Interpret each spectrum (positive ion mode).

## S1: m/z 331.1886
331.1883 100 precursor
313.1792 4 C20H25O3+ loss of H2O
287.1995 3 C19H27O2+ loss of CO2
286.1877 4
285.1843 14 C19H25O2+ loss of CH2O2
271.2054 8
267.1738 5 C19H23O+ loss of CH2O2 + H2O
253.1951 3 C19H25+ loss of CH2O4
240.2687 5
203.1064 7 C13H15O2+ loss of C7H12O2
197.1324 5 C15H17+ loss of C5H10O4
189.1274 3 C13H17O+ loss of C7H10O3
149.0962 15 C10H13O+ loss of C10H14O3
149.0598 4 C9H9O2+ loss of C11H18O2
147.1169 5 C11H15+ loss of C9H12O4
135.1166 3 C10H15+ loss of C10H12O4
133.1011 3 C10H13+ loss of C10H14O4
121.1012 4
119.0854 3 C9H11+
109.1012 7 C8H13+
107.0857 3 C8H11+
97.1011 3 C7H13+
95.0856 7 C7H11+
91.0543 8 C7H7+
83.0856 4 C6H11+
81.0701 5 C6H9+
69.0703 4 C5H9+
57.0704 4 C4H9+
Assignment: Ion formula probably C20H27O4+. A better scan would help confirm this. Estimated probability 0.72. Observed at 5.2 min.
Structure candidates for C20H26O4 [M+H]+, most likely first: 0.15 15-Hydroxy-7-oxodehydroabietic acid, CC(C)(O)c1ccc2c(c1)C(=O)CC1C(C)(C(=O)O)CCCC21C; 0.07 CC1(C(=O)O)CCCC2(C)C1CCC1(C)c3cocc3C(=O)CC12; 0.78 other

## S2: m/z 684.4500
351.2140 23
333.2054 17 C20H29O4+
317.2114 70 C20H29O3+
316.1985 20
315.1960 45 C20H27O3+
301.2168 18 C20H29O2+
299.2003 54 C20H27O2+
297.1841 38 C20H25O2+
271.2053 31 C19H27O+
269.1897 31 C19H25O+
253.1954 61 C19H25+
252.1823 19
251.1795 100 C19H23+
242.2847 23 C16H36N+
227.2011 16 C14H27O2+
211.1483 35 C16H19+
195.1176 39 C15H15+
189.1271 16 C13H17O+
187.1120 17 C13H15O+
173.1329 26 C13H17+
155.0860 17 C12H11+
149.0962 24 C10H13O+
133.1011 17 C10H13+
123.1167 17 C9H15+
109.1013 17 C8H13+
107.0856 26 C8H11+
89.0598 22
81.0702 19 C6H9+
Assignment: Ion formula probably C40H62NO8+. Estimated probability 0.63. Observed at 5.3 min.

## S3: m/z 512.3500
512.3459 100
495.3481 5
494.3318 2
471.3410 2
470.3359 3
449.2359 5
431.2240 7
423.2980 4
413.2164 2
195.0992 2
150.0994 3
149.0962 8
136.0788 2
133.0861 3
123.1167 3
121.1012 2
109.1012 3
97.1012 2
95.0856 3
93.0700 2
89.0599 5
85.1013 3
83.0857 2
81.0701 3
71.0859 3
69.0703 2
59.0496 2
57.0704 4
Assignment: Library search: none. No confident formula. Small ions: 123.1167 C9H15+, 109.1012 C8H13+, 97.1012 C7H13+, 95.0856 C7H11+, 93.0700 C7H9+, 89.0599 C4H9O2+, 85.1013 C6H13+, 83.0857 C6H11+, 81.0701 C6H9+, 71.0859 C5H11+, 69.0703 C5H9+, 59.0496 C3H7O+, 57.0704 C4H9+. Observed at 5.4 min.

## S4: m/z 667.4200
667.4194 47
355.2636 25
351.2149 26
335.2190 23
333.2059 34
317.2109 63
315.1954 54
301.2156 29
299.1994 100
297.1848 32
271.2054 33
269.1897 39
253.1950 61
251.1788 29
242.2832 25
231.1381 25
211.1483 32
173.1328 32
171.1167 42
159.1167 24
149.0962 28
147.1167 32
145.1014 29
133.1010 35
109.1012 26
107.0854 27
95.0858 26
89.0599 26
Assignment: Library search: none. Tentative formulas, best first: C40H59O8+ 0.15. Small ions: 173.1328 C13H17+, 171.1167 C13H15+, 159.1167 C12H15+, 147.1167 C11H15+, 145.1014 C11H13+, 133.1010 C10H13+, 109.1012 C8H13+, 107.0854 C8H11+, 95.0858 C7H11+, 89.0599 C4H9O2+. Observed at 5.3 min.

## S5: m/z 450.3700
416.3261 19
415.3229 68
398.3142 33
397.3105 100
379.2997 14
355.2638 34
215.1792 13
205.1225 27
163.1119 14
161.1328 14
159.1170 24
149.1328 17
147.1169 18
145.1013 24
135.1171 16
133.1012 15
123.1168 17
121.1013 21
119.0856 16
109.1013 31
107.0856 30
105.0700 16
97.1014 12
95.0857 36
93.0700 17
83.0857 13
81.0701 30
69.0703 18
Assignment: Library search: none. No confident formula. Small ions: 161.1328 C12H17+, 159.1170 C12H15+, 149.1328 C11H17+, 147.1169 C11H15+, 145.1013 C11H13+, 135.1171 C10H15+, 133.1012 C10H13+, 123.1168 C9H15+, 119.0856 C9H11+, 109.1013 C8H13+, 107.0856 C8H11+, 105.0700 C8H9+, 97.1014 C7H13+, 95.0857 C7H11+, 93.0700 C7H9+, 83.0857 C6H11+, 81.0701 C6H9+, 69.0703 C5H9+. Observed at 5.2 min.

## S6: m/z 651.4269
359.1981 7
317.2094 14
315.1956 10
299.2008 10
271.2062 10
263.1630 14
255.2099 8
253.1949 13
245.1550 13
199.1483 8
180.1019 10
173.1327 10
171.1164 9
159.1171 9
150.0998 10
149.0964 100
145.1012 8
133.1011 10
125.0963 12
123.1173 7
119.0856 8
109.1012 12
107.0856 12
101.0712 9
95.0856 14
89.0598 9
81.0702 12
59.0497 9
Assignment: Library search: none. No confident formula. Small ions: 173.1327 C13H17+, 171.1164 C13H15+, 159.1171 C12H15+, 149.0964 C10H13O+, 145.1012 C11H13+, 133.1011 C10H13+, 123.1173 C9H15+, 119.0856 C9H11+, 109.1012 C8H13+, 107.0856 C8H11+, 101.0712 C4H9N2O+, 95.0856 C7H11+, 89.0598 C4H9O2+, 81.0702 C6H9+, 59.0497 C3H7O+. Observed at 5.2 min.

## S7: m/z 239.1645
239.1641 37 precursor
221.1535 5 C14H21O2+ loss of H2O
194.1622 1
193.1589 9 C13H21O+ loss of CH2O2
180.1465 14
179.1431 100 C12H19O+ loss of C2H4O2
175.1480 1
165.0912 2
163.0754 1
161.1327 4 C12H17+ loss of C2H6O3
137.0960 2
133.1013 1
123.0805 5 C8H11O+ loss of C6H12O2
121.1010 1
119.0855 3
109.1013 2
109.0647 2
107.0855 2
105.0700 1
97.1014 1
95.0856 3
83.0857 1
81.0702 2
69.0703 2
67.0547 1
57.0704 2
Assignment: [M+H]+ of C14H22O3; a weak lead is 3,4-Dimethyl-5-pentyl-2-furanpropanoic acid, CCCCCc1oc(CCC(=O)O)c(C)c1C or something close to it. Estimated probability 0.56. Observed at 5.2 min.
Structure candidates for C14H22O3 [M+H]+, most likely first: 0.43 3,4-Dimethyl-5-pentyl-2-furanpropanoic acid, CCCCCc1oc(CCC(=O)O)c(C)c1C; 0.57 other

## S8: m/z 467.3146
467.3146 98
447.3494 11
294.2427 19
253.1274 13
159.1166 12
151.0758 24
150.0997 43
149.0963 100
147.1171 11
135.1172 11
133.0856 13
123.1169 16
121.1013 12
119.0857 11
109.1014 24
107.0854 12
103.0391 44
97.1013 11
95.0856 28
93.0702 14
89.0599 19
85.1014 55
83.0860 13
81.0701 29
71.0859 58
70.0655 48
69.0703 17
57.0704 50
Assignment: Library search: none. No confident formula. Small ions: 159.1166 C12H15+, 147.1171 C11H15+, 135.1172 C10H15+, 123.1169 C9H15+, 119.0857 C9H11+, 109.1014 C8H13+, 107.0854 C8H11+, 103.0391 C4H7O3+, 97.1013 C7H13+, 95.0856 C7H11+, 93.0702 C7H9+, 89.0599 C4H9O2+, 85.1014 C6H13+, 83.0860 C6H11+, 81.0701 C6H9+, 71.0859 C5H11+, 70.0655 C4H8N+, 69.0703 C5H9+, 57.0704 C4H9+. Observed at 5.3 min.

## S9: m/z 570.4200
327.1680 12
315.1968 2
315.1667 22 C12H27O9+
228.2041 14
227.2008 100 C14H27O2+
221.1540 2
202.0839 32
187.1121 6 C13H15O+
177.1121 2
161.1328 2
148.0733 6
133.1015 2
133.0859 9 C6H13O3+
131.0856 2
121.1011 2
109.1011 3
107.0852 2
101.0710 4
95.0855 4
93.0698 2
89.0598 14 C4H9O2+
81.0700 3
71.0859 3
69.0703 2
67.0547 2
59.0609 3
59.0496 2
57.0704 2
Assignment: [M+NH4]+ of C28H56O10; a weak lead is CCCCCCCCCCCC(=O)OCCOCCOCCOCCOCCOCCOCCOCCO or something close to it. Likely class: Fatty Acyls. Estimated probability 0.64. Observed at 5.4 min.
Structure candidates for C28H56O10 [M+NH4]+, most likely first: 0.64 CCCCCCCCCCCC(=O)OCCOCCOCCOCCOCCOCCOCCOCCO; 0.36 other

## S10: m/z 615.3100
355.2638 5 C24H35O2+
328.1718 1
327.1680 6
316.1707 2
315.1673 15
311.1361 2
299.2011 1
229.2074 1
228.2042 20
227.2009 100 C14H27O2+
203.0876 2
202.0840 18 C10H13NNaO2+
177.1121 2
148.0735 4 C7H11NNaO+
133.0860 8
109.1013 1
95.0856 2
89.0599 14
87.0442 1
81.0702 1
71.0860 1
57.0704 1
Assignment: C33H44N4NaO6+; most likely C33H44N4O6 as [M+Na]+. No structure assigned. Estimated probability 0.70. Observed at 5.3 min.
Structure candidates for C33H44N4O6 [M+Na]+, most likely first: 0.30 Urobilinogen, CCC1=C(C)C(Cc2[nH]c(Cc3[nH]c(CC4NC(=O)C(C)=C4CC)c(C)c3CCC(=O)O)c(CCC(=O)O)c2C)NC1=O; 0.70 other

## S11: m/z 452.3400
399.3267 14
398.3150 7
358.2828 28
357.2794 100 C24H37O2+ loss of C2H9NO3
339.2692 11 C24H35O+ loss of C2H11NO4
280.2999 13 C19H38N+ loss of C7H8O5
215.1797 11 C16H23+
189.1638 7 C14H21+
175.1482 8 C13H19+
165.0913 8 C10H13O2+
163.1482 7 C12H19+
162.0222 33
161.1327 9 C12H17+
149.1327 12 C11H17+
147.1169 9 C11H15+
135.1169 14 C10H15+
133.1014 7 C10H13+
123.1171 7 C9H15+
121.1013 13
120.0115 7
119.0856 7 C9H11+
109.1013 16 C8H13+
107.0856 12 C8H11+
95.0856 20 C7H11+
93.0700 10 C7H9+
81.0701 20 C6H9+
74.0062 8
69.0703 6 C5H9+
Assignment: [M+NH4]+ of C26H42O5; a weak lead is CC(=O)OC1CC2CC(O)CCC2(C)C2CCC3(C)C(C(C)CCC(=O)O)CCC3C12 or something close to it. Estimated probability 0.50. Observed at 5.3 min.
Structure candidates for C26H42O5 [M+NH4]+, most likely first: 0.19 CC(=O)OC1CC2CC(O)CCC2(C)C2CCC3(C)C(C(C)CCC(=O)O)CCC3C12; 0.13 CC(=O)OC1CC2C(CCC3CC(O)CCC32C)C2CCC(C(C)CCC(=O)O)C12C; 0.03 CC(=O)OC1CCC2(C)C(C1)CC(O)C1C2CCC2(C)C(C(C)CCC(=O)O)CCC12; 0.65 other

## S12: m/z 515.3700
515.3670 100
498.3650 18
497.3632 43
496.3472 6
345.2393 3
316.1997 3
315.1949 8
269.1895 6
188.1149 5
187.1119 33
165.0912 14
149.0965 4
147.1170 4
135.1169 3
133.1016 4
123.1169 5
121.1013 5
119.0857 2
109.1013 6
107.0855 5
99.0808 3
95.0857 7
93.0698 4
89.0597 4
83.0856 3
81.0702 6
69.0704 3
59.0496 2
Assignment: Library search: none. No confident formula. Small ions: 149.0965 C10H13O+, 147.1170 C11H15+, 135.1169 C10H15+, 133.1016 C10H13+, 123.1169 C9H15+, 109.1013 C8H13+, 107.0855 C8H11+, 99.0808 C6H11O+, 95.0857 C7H11+, 93.0698 C7H9+, 89.0597 C4H9O2+, 83.0856 C6H11+, 81.0702 C6H9+, 69.0704 C5H9+. Observed at 5.2 min.

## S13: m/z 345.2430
345.2421 21 precursor
285.1859 16 C19H25O2+ loss of C3H8O
279.2318 13 C18H31O2+ loss of C4H2O
277.2159 21 C18H29O2+ loss of C4H4O
191.1069 32 C12H15O2+ loss of C10H18O
178.0943 13
177.0912 100 C11H13O2+ loss of C11H20O
163.0756 30 C10H11O2+ loss of C12H22O
161.1328 12 C12H17+ loss of C10H16O3
161.0964 16 C11H13O+ loss of C11H20O2
149.1325 13 C11H17+ loss of C11H16O3
147.1169 15 C11H15+ loss of C11H18O3
139.1117 13 C9H15O+
137.0599 85 C8H9O2+
135.1169 17 C10H15+
133.1012 12 C10H13+
123.1170 18 C9H15+
121.1012 21
109.1014 32 C8H13+
107.0857 19 C8H11+
97.1014 19 C7H13+
95.0857 41 C7H11+
93.0700 16 C7H9+
83.0857 18 C6H11+
81.0702 45 C6H9+
71.0860 15 C5H11+
69.0703 19 C5H9+
67.0547 21 C5H7+
Assignment: Ion formula probably C22H33O3+. Estimated probability 0.53. Observed at 5.3 min.

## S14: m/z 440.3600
423.3291 20
283.1747 10 C12H27O7+ loss of C10H23N
267.2874 8
229.2165 8 C14H29O2+
177.1125 15 C8H17O4+
165.0910 8 C10H13O2+
159.1171 9 C12H15+
149.1324 8 C11H17+
149.0963 94 C10H13O+
147.1169 9 C11H15+
145.1013 8 C11H13+
135.1168 10 C10H15+
133.1009 9 C10H13+
133.0860 48 C6H13O3+
123.1169 17 C9H15+
121.1012 16
119.0857 8 C9H11+
109.1013 21 C8H13+
107.0856 14 C8H11+
95.0856 19 C7H11+
93.0700 10 C7H9+
89.0598 100 C4H9O2+
85.1014 26 C6H13+
83.0857 9 C6H11+
81.0701 20 C6H9+
71.0859 27 C5H11+
69.0703 14 C5H9+
57.0704 23 C4H9+
Assignment: C22H50NO7+; most likely C22H46O7 as [M+NH4]+. No structure assigned. A better scan would help confirm this. Estimated probability 0.92. Observed at 5.2 min.
Structure candidates for C22H46O7 [M+NH4]+, most likely first: 0.41 CCCCCCCCCCOCCOCCOCCOCCOCCOCCO; 0.05 CC(C)CCCCCCCOCCOCCOCCOCCOCCOCCO; 0.54 other

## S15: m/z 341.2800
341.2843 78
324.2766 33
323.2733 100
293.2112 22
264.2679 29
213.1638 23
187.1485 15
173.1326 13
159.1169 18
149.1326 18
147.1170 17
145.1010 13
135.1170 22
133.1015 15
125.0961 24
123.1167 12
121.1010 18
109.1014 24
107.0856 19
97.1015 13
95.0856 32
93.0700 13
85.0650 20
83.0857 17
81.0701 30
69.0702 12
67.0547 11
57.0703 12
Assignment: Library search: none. No confident formula. Small ions: 149.1326 C11H17+, 147.1170 C11H15+, 135.1170 C10H15+, 133.1015 C10H13+, 123.1167 C9H15+, 109.1014 C8H13+, 107.0856 C8H11+, 97.1015 C7H13+, 95.0856 C7H11+, 93.0700 C7H9+, 83.0857 C6H11+, 81.0701 C6H9+, 69.0702 C5H9+, 67.0547 C5H7+, 57.0703 C4H9+. Observed at 5.4 min.

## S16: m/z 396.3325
380.3095 6
379.3054 29 C20H43O6+ loss of NH3
239.1492 16 C10H23O6+ loss of C10H23N
229.2160 6
177.1125 10 C8H17O4+
173.1331 3
159.1172 3
147.1173 4
145.1014 3
135.1167 4
135.0806 13 C9H11O+
133.0861 47 C6H13O3+
123.1169 3
121.1015 4
119.0856 3
109.1014 7 C8H13+
107.0856 5 C8H11+
97.1015 3
95.0857 8 C7H11+
90.0632 4
89.0599 100 C4H9O2+
85.1014 23 C6H13+
83.0858 6 C6H11+
81.0701 6 C6H9+
73.0652 4 C4H9O+
71.0859 25 C5H11+
69.0703 5 C5H9+
57.0704 22 C4H9+
Assignment: [M+NH4]+ of C20H42O6; a weak lead is 2-[2-[2-[2-(2-decoxyethoxy)ethoxy]ethoxy]ethoxy]ethanol, CCCCCCCCCCOCCOCCOCCOCCOCCO or something close to it. Likely class: Organooxygen compounds. Estimated probability 0.51. Observed at 5.2 min.
Structure candidates for C20H42O6 [M+NH4]+, most likely first: 0.51 2-[2-[2-[2-(2-decoxyethoxy)ethoxy]ethoxy]ethoxy]ethanol, CCCCCCCCCCOCCOCCOCCOCCOCCO; 0.06 CCCCC(C)CCCCOCCOCCOCCOCCOCCO; 0.05 CCCCCCC(C)CCOCCOCCOCCOCCOCCO; 0.04 CC(C)CCCCCCCOCCOCCOCCOCCOCCO; 0.04 CCCCCC(C)CCCOCCOCCOCCOCCOCCO; 0.30 other

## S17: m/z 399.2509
399.2506 14 precursor
381.3160 9
359.2949 15
299.1613 38 C12H28O6P+ loss of C6H12O
215.1796 12 C16H23+ loss of C2H17O7P
203.1794 10 C15H23+ loss of C3H17O7P
199.0731 100 C6H16O5P+
189.1640 12 C14H21+
175.1483 13 C13H19+
163.1482 11 C12H19+
161.1328 15 C12H17+
149.1327 18 C11H17+
147.1169 15 C11H15+
143.0106 16 C2H8O5P+
135.1168 21 C10H15+
133.1013 10 C10H13+
123.1169 10 C9H15+
121.1012 15
109.1013 36 C8H13+
107.0855 15 C8H11+
101.0962 39 C6H13O+
98.9843 13 H4O4P+
95.0856 30 C7H11+
93.0700 9 C7H9+
83.0857 39 C6H11+
81.0701 24 C6H9+
57.0704 72 C4H9+
55.0548 31 C4H7+
Assignment: [M+H]+ of C18H39O7P; best candidate, uncertain: Tri(butoxyethyl)phosphate, CCCCOCCOP(=O)(OCCOCCCC)OCCOCCCC. Estimated probability 0.67. Observed at 5.3 min.
Structure candidates for C18H39O7P [M+H]+, most likely first: 0.67 Tri(butoxyethyl)phosphate, CCCCOCCOP(=O)(OCCOCCCC)OCCOCCCC; 0.03 tris[2-(2-methylpropoxy)ethyl] phosphate, CC(C)COCCOP(=O)(OCCOCC(C)C)OCCOCC(C)C; 0.03 tris(2-butan-2-yloxyethyl) phosphate, CCC(C)OCCOP(=O)(OCCOC(C)CC)OCCOC(C)CC; 0.27 other

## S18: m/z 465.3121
447.2979 13
411.3267 13
161.1324 9 C12H17+
151.0755 14 C9H11O2+
150.0995 19
149.1324 7 C11H17+
149.0963 100 C10H13O+
147.1171 9 C11H15+
136.0791 95 C5H14NOS+
135.1171 10 C10H15+
133.0860 9
123.1168 8 C9H15+
121.1012 9
120.0808 85 C8H10N+
119.0528 9 C5H11OS+
118.0686 22 C5H12NS+
109.1011 12 C8H13+
107.0856 9 C8H11+
95.0856 16 C7H11+
89.0599 18
85.1013 12 C6H13+
81.0701 14 C6H9+
71.0859 17 C5H11+
71.0494 11 C4H7O+
70.0655 9 C4H8N+
69.0702 7 C5H9+
59.0496 13 C3H7O+
57.0704 17 C4H9+
Assignment: Ion formula probably C26H45N2O3S+. A better scan would help confirm this. Estimated probability 0.71. Observed at 5.4 min.
Structure candidates for C26H44N2O3S [M+H]+, most likely first: 0.11 CCCCCCCCCCCC(=O)NC(Cc1ccccc1)C(=O)NC(CO)CCSC (in silico); 0.89 other

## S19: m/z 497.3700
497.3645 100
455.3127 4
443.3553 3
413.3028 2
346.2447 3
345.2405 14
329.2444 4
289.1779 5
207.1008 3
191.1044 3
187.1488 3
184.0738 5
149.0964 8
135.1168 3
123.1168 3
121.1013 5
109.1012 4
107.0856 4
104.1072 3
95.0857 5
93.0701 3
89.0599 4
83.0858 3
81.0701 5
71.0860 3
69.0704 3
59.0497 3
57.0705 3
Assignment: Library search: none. No confident formula. Small ions: 149.0964 C10H13O+, 135.1168 C10H15+, 123.1168 C9H15+, 109.1012 C8H13+, 107.0856 C8H11+, 104.1072 C5H14NO+, 95.0857 C7H11+, 93.0701 C7H9+, 89.0599 C4H9O2+, 83.0858 C6H11+, 81.0701 C6H9+, 71.0860 C5H11+, 69.0704 C5H9+, 59.0497 C3H7O+, 57.0705 C4H9+. Observed at 5.3 min.

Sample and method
Source: Rattus norvegicus
Mass spectrometer: Q Exactive
Sample metadata: material: feces
Project: ONR RatStudy
Accession: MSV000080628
